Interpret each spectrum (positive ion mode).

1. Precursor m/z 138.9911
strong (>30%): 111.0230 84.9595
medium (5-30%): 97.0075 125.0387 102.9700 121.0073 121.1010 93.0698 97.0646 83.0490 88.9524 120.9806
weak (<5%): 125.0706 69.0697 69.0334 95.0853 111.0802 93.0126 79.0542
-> Probably not a sample metabolite as such: calcium adduct ion, CaC2H6NO2Na+. A better scan would help confirm this. Estimated probability 0.70. RT 98 s.

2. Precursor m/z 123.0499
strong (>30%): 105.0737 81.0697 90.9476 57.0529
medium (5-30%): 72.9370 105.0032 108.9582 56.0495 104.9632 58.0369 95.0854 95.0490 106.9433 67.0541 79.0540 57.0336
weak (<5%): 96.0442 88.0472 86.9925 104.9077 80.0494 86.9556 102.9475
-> No confident match or formula. RT 99 s.

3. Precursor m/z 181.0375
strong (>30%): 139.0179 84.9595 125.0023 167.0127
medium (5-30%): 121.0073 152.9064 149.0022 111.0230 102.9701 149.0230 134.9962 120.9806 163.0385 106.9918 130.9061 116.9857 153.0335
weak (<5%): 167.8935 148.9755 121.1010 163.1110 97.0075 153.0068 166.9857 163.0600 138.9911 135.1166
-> Probably not a sample metabolite as such: calcium adduct ion, CaC4H13O5+. Estimated probability 0.77. RT 99 s.

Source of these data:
Instrument: Q Exactive HF
Study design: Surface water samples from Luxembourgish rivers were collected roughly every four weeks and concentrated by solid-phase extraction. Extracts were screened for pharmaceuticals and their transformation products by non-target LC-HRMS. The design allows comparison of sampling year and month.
Material: river surface water
Extract: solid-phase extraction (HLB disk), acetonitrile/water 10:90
Setting: river, Luxembourg monitoring
Method: LC-HRMS Q Exactive HF, positive mode
Title: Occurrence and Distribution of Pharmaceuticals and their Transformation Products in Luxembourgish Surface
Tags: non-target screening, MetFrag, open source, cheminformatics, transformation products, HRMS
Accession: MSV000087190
